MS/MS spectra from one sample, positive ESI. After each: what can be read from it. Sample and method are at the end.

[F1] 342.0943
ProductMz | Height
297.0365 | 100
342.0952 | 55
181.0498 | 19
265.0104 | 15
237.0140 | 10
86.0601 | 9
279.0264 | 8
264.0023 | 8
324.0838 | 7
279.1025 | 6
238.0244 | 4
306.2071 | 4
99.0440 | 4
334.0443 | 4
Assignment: Ion formula probably C16H17NNaO6+. This ion alone may not settle the call. RT = 172 s.
Peak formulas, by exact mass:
- 342.0952 C16H17NNaO6+ precursor
- 324.0838 C16H15NNaO5+ loss of H2O
- 297.0365 C14H10NaO6+ loss of C2H7N
- 181.0498 C9H9O4+
- 99.0440 C5H7O2+
- 86.0601 C4H8NO+

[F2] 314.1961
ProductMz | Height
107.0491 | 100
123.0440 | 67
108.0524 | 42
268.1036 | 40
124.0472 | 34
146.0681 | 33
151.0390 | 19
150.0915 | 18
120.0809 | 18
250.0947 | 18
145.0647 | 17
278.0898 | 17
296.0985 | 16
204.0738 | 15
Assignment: Ion formula probably C16H28NO5+. RT = 175 s.
Peak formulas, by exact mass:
- 151.0390 C8H7O3+
- 150.0915 C9H12NO+
- 145.0647 C10H9O+
- 123.0440 C7H7O2+
- 120.0809 C8H10N+
- 107.0491 C7H7O+

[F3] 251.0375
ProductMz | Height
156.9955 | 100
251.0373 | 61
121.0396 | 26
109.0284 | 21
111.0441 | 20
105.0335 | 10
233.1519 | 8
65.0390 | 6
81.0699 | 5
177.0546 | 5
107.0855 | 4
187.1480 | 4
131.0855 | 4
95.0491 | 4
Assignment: Likely Bisphenol S, O=S(=O)(c1ccc(O)cc1)c1ccc(O)cc1 or a close isomer (C12H10O4S, [M+H]+). Likely class: Benzene and substituted derivatives. RT = 204 s.
Peak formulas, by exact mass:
- 251.0373 C12H11O4S+ precursor
- 177.0546 C10H9O3+ loss of C2H2OS
- 156.9955 C6H5O3S+ loss of C6H6O
- 131.0855 C10H11+
- 111.0441 C6H7O2+
- 109.0284 C6H5O2+
- 105.0335 C7H5O+
- 95.0491 C6H7O+
- 65.0390 C5H5+
Structure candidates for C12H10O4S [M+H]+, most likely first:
- Bisphenol S, O=S(=O)(c1ccc(O)cc1)c1ccc(O)cc1: 49%
- something else: 51%

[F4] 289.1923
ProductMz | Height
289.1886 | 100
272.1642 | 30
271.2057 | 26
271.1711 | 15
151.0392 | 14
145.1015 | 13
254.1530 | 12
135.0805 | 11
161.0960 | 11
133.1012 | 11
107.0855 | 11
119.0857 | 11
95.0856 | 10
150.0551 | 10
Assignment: Small ions: 135.0805 C9H11O+, 119.0857 C9H11+, 107.0855 C8H11+, 95.0856 C7H11+. RT = 210 s

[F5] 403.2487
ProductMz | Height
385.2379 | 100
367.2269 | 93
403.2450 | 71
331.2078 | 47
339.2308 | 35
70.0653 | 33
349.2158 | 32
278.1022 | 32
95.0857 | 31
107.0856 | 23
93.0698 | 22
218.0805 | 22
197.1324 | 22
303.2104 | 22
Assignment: Precursor loses H2O to 385.2379, 2 H2O to 367.2269. Small ions: 107.0856 C8H11+, 95.0857 C7H11+, 93.0698 C7H9+, 70.0653 C4H8N+. RT = 235 s

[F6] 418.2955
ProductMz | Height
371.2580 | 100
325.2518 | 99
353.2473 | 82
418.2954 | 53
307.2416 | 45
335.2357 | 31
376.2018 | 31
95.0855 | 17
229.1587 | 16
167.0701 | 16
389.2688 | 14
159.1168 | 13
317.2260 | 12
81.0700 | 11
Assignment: Ion formula probably C25H40NO4+. This scan alone may not settle the call. RT = 238 s.
Peak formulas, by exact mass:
- 418.2954 C25H40NO4+ precursor
- 389.2688 C24H37O4+ loss of CH3N
- 371.2580 C24H35O3+ loss of CH5NO
- 353.2473 C24H33O2+ loss of CH7NO2
- 335.2357 C24H31O+ loss of CH9NO3
- 325.2518 C23H33O+ loss of C2H7NO3
- 317.2260 C24H29+
- 307.2416 C23H31+
- 229.1587 C16H21O+
- 167.0701 C9H11O3+
- 159.1168 C12H15+
- 95.0855 C7H11+
- 81.0700 C6H9+

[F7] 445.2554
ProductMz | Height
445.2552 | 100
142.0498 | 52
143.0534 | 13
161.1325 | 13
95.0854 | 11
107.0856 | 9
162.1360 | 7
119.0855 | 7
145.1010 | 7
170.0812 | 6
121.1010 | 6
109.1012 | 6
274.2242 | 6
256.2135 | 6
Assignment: The ion is C24H38NaO6+. This ion alone may not settle the call. RT = 244 s

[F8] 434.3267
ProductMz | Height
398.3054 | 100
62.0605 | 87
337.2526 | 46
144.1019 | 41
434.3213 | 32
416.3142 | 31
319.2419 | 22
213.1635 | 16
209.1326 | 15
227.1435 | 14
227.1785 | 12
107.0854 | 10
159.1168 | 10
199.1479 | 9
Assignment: Likely CC(CCC(=O)OCCN)C1CCC2C3C(O)CC4CC(O)CCC4(C)C3CC(O)C12C or a close isomer (C26H45NO5, [M+H-H2O]+). Likely class: Steroids and steroid derivatives. RT = 263 s.
Peak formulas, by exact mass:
- 434.3213 C26H44NO4+ precursor
- 398.3054 C26H40NO2+ loss of 2 H2O
- 337.2526 C24H33O+ loss of C2H11NO3
- 319.2419 C24H31+
- 227.1785 C17H23+
- 227.1435 C16H19O+
- 213.1635 C16H21+
- 209.1326 C16H17+
- 199.1479 C15H19+
- 159.1168 C12H15+
- 144.1019 C7H14NO2+
- 107.0854 C8H11+
- 62.0605 C2H8NO+
Structure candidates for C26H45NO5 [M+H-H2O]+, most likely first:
- CC(CCC(=O)OCCN)C1CCC2C3C(O)CC4CC(O)CCC4(C)C3CC(O)C12C: 40%
- CC(CCC(=O)NCCO)C1CCC2C3C(O)CC4CC(O)CCC4(C)C3CC(O)C12C (in silico): 4%
- something else: 56%

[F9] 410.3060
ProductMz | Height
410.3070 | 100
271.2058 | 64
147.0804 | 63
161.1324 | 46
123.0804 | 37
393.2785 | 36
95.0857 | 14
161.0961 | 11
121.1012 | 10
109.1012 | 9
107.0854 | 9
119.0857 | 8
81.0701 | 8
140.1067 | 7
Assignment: Tentative formulas, best first: C27H40NO2+ 0.83. Under C27H40NO2+: peaks explained: 393.2785 C27H37O2+, 271.2058 C19H27O+, 161.1324 C12H17+, 161.0961 C11H13O+, 147.0804 C10H11O+, 140.1067 C8H14NO+, 123.0804 C8H11O+, 119.0857 C9H11+, 109.1012 C8H13+, 107.0854 C8H11+, 95.0857 C7H11+, 81.0701 C6H9+. Precursor loses NH3 to 393.2785. RT = 269 s

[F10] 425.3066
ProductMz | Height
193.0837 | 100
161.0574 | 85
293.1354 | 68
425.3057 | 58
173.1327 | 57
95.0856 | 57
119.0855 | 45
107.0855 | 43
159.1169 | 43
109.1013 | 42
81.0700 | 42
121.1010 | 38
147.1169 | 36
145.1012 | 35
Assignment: Small ions: 173.1327 C13H17+, 159.1169 C12H15+, 119.0855 C9H11+, 109.1013 C8H13+, 107.0855 C8H11+, 95.0856 C7H11+, 81.0700 C6H9+. RT = 270 s

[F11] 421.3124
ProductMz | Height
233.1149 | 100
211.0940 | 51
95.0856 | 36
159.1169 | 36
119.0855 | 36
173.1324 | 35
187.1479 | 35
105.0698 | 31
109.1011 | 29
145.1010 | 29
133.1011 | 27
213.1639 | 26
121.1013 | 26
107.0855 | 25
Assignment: Small ions: 173.1324 C13H17+, 159.1169 C12H15+, 119.0855 C9H11+, 109.1011 C8H13+, 107.0855 C8H11+, 105.0698 C8H9+, 95.0856 C7H11+. RT = 293 s

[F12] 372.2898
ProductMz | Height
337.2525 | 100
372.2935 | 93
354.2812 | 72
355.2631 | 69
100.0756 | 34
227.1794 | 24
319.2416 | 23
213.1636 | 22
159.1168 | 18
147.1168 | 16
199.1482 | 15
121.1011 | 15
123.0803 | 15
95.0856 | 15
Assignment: Precursor loses NH3 to 355.2631, H2O + NH3 to 337.2525. Small ions: 159.1168 C12H15+, 123.0803 C8H11O+, 100.0756 C5H10NO+, 95.0856 C7H11+. RT = 302 s

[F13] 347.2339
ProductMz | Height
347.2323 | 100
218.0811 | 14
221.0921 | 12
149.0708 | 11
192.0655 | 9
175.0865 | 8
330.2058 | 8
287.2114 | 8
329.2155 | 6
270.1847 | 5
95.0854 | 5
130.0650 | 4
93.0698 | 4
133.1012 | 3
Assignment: C20H31N2O3+; most likely C20H30N2O3 as [M+H]+. No structure assigned. RT = 303 s.
Peak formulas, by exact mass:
- 347.2323 C20H31N2O3+ precursor
- 330.2058 C20H28NO3+ loss of NH3
- 287.2114 C18H27N2O+ loss of C2H4O2
- 270.1847 C18H24NO+ loss of C2H7NO2
- 221.0921 C11H13N2O3+
- 218.0811 C12H12NO3+
- 192.0655 C10H10NO3+
- 175.0865 C10H11N2O+
- 149.0708 C8H9N2O+
- 130.0650 C9H8N+
- 95.0854 C7H11+
- 93.0698 C7H9+

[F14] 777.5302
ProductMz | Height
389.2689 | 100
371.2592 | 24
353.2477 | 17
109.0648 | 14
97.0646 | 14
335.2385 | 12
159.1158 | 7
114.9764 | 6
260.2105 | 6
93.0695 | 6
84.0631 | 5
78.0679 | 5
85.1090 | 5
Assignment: Ion formula probably C48H73O8+. RT = 318 s.
Peak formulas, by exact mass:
- 389.2689 C24H37O4+
- 371.2592 C24H35O3+
- 353.2477 C24H33O2+
- 159.1158 C12H15+
- 109.0648 C7H9O+
- 97.0646 C6H9O+
- 93.0695 C7H9+

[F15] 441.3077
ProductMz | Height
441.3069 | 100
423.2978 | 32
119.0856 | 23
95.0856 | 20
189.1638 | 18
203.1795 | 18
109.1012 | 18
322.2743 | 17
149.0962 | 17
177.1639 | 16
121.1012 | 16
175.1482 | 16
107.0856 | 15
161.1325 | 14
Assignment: Ion formula probably C22H41N4O5+. This ion alone may not settle the call. RT = 319 s.
Peak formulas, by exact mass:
- 441.3069 C22H41N4O5+ precursor
- 423.2978 C22H39N4O4+ loss of H2O
- 322.2743 C20H36NO2+
- 203.1795 C15H23+
- 189.1638 C14H21+
- 177.1639 C13H21+
- 175.1482 C13H19+
- 161.1325 C12H17+
- 149.0962 C10H13O+
- 119.0856 C9H11+
- 109.1012 C8H13+
- 107.0856 C8H11+
- 95.0856 C7H11+

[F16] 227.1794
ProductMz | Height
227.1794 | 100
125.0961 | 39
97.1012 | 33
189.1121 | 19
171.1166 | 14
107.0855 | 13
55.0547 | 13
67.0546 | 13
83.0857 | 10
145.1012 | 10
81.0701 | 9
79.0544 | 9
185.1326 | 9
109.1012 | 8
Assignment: Ion formula probably C17H23+. RT = 335 s.
Peak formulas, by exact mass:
- 227.1794 C17H23+ precursor
- 185.1326 C14H17+ loss of C3H6
- 171.1166 C13H15+ loss of C4H8
- 109.1012 C8H13+
- 107.0855 C8H11+
- 97.1012 C7H13+
- 83.0857 C6H11+
- 81.0701 C6H9+
- 79.0544 C6H7+
- 67.0546 C5H7+
- 55.0547 C4H7+

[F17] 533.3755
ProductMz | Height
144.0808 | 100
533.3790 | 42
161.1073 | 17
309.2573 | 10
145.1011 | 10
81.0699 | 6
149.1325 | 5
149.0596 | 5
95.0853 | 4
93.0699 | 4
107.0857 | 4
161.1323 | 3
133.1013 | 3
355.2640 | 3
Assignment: Small ions: 161.1073 C10H13N2+, 149.1325 C11H17+, 144.0808 C10H10N+, 81.0699 C6H9+. RT = 369 s

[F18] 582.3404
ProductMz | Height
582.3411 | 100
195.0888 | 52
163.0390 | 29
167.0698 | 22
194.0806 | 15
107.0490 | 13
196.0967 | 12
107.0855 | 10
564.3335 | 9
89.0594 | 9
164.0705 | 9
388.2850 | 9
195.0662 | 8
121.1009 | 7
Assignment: Tentative formulas, best first: C34H48NO7+ 0.59; C32H49NNaO7+ 0.35. Under C34H48NO7+: fragment formulas: 564.3335 C34H46NO6+, 388.2850 C24H38NO3+, 196.0967 C10H14NO3+, 194.0806 C10H12NO3+, 167.0698 C9H11O3+, 164.0705 C9H10NO2+, 163.0390 C9H7O3+, 107.0855 C8H11+, 107.0490 C7H7O+. RT = 373 s

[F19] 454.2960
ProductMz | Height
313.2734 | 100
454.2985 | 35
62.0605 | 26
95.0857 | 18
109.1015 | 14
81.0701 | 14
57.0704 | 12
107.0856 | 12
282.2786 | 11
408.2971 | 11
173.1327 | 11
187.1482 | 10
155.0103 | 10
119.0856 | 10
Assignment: Tentative formulas, best first: C28H40NO4+ 0.87. If right, neutral C28H39NO4, [M+H]+. Under C28H40NO4+: peaks explained: 187.1482 C14H19+, 173.1327 C13H17+, 119.0856 C9H11+, 109.1015 C8H13+, 107.0856 C8H11+, 95.0857 C7H11+, 81.0701 C6H9+, 62.0605 C2H8NO+, 57.0704 C4H9+. RT = 374 s

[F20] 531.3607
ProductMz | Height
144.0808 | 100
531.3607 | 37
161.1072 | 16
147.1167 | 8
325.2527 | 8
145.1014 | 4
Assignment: Tentative formulas, best first: C31H51N2O3S+ 0.71. If right, neutral C31H50N2O3S, [M+H]+. Under C31H51N2O3S+: assigned ions: 325.2527 C23H33O+, 161.1072 C10H13N2+, 144.0808 C10H10N+. RT = 374 s

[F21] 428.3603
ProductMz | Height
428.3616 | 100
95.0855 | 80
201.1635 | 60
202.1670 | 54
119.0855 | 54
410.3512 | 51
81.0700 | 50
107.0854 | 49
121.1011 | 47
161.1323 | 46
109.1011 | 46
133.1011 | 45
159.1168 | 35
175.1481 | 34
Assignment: The ion is C29H47O2+. The selected precursor is its M+1 isotope peak. RT = 387 s

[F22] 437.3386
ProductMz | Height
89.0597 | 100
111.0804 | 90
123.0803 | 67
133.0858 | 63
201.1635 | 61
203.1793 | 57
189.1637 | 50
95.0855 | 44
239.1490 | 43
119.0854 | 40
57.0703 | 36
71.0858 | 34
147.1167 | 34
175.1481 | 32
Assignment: Tentative formulas, best first: C23H50O5P+ 0.10. Small ions: 123.0803 C8H11O+, 119.0854 C9H11+, 111.0804 C7H11O+, 95.0855 C7H11+, 89.0597 C4H9O2+, 71.0858 C5H11+, 57.0703 C4H9+. RT = 438 s

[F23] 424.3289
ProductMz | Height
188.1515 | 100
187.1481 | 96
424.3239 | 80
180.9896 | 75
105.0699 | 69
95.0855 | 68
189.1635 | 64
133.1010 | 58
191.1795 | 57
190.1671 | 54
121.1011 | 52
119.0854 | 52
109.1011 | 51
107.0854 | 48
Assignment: C29H43O2+; most likely C29H46O4 as [M+H-2H2O]+. No structure assigned. Likely class: Steroids and steroid derivatives. The selected precursor is its M+1 isotope peak. RT = 443 s

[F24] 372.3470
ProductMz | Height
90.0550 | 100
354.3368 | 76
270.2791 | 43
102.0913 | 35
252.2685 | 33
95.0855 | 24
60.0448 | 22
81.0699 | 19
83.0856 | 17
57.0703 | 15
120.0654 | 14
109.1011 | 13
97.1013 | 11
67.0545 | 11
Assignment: Tentatively the lipid Cer 22:0;O2 (C22H45NO3, [M+H]+). RT = 446 s.
Peak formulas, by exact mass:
- 354.3368 C22H44NO2+ loss of H2O
- 270.2791 C17H36NO+
- 252.2685 C17H34N+
- 120.0654 C4H10NO3+
- 109.1011 C8H13+
- 102.0913 C5H12NO+
- 97.1013 C7H13+
- 95.0855 C7H11+
- 90.0550 C3H8NO2+
- 83.0856 C6H11+
- 81.0699 C6H9+
- 67.0545 C5H7+
- 60.0448 C2H6NO+
- 57.0703 C4H9+

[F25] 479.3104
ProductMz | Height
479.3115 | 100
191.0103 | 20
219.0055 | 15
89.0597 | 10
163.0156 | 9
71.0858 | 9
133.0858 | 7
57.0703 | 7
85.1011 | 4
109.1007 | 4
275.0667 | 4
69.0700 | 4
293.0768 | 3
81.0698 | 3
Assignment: Small ions: 109.1007 C8H13+, 89.0597 C4H9O2+, 85.1011 C6H13+, 81.0698 C6H9+, 71.0858 C5H11+, 69.0700 C5H9+, 57.0703 C4H9+. RT = 447 s

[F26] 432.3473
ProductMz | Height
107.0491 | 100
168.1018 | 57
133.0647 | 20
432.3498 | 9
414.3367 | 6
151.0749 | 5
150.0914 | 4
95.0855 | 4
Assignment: [M+H]+ of C27H45NO3; a weak lead is CCCCCCCCC=CCCCCCCCC(=O)NC(CO)Cc1ccc(O)cc1 or something close to it. Likely class: Benzene and substituted derivatives. RT = 451 s.
Peak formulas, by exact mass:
- 432.3498 C27H46NO3+ precursor
- 414.3367 C27H44NO2+ loss of H2O
- 168.1018 C9H14NO2+
- 151.0749 C9H11O2+
- 150.0914 C9H12NO+
- 133.0647 C9H9O+
- 107.0491 C7H7O+
Structure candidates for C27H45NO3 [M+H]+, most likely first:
- CCCCCCCCC=CCCCCCCCC(=O)NC(CO)Cc1ccc(O)cc1: 70%
- something else: 30%

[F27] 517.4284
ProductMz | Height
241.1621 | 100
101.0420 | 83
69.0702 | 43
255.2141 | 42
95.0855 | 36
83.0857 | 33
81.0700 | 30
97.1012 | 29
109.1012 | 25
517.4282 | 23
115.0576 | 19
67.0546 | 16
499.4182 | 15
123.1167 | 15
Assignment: C30H61O4S+; most likely C30H60O4S as [M+H]+. No structure assigned. RT = 476 s.
Peak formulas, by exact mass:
- 517.4282 C30H61O4S+ precursor
- 499.4182 C30H59O3S+ loss of H2O
- 255.2141 C16H31S+
- 241.1621 C14H25OS+
- 123.1167 C9H15+
- 115.0576 C6H11S+
- 109.1012 C8H13+
- 101.0420 C5H9S+
- 97.1012 C7H13+
- 95.0855 C7H11+
- 83.0857 C6H11+
- 81.0700 C6H9+
- 69.0702 C5H9+
- 67.0546 C5H7+

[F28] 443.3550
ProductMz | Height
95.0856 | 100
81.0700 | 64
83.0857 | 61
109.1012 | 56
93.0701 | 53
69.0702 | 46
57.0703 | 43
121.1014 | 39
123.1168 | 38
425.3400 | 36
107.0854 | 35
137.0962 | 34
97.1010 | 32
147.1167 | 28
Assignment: Tentative formulas, best first: C26H51O3S+ 0.58. Under C26H51O3S+: fragment formulas: 137.0962 C9H13O+, 123.1168 C9H15+, 109.1012 C8H13+, 107.0854 C8H11+, 97.1010 C7H13+, 95.0856 C7H11+, 93.0701 C7H9+, 83.0857 C6H11+, 81.0700 C6H9+, 69.0702 C5H9+, 57.0703 C4H9+. RT = 486 s

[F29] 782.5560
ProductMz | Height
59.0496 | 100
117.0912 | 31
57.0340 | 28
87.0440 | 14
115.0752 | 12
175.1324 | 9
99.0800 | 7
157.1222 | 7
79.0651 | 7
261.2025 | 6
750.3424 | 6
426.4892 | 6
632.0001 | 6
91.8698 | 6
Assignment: Small ions: 157.1222 C9H17O2+, 117.0912 C6H13O2+, 115.0752 C6H11O2+, 99.0800 C6H11O+, 87.0440 C4H7O2+, 59.0496 C3H7O+, 57.0340 C3H5O+. RT = 558 s

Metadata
Source given for the study: environmental samples
Instrument: Q Exactive
Sample: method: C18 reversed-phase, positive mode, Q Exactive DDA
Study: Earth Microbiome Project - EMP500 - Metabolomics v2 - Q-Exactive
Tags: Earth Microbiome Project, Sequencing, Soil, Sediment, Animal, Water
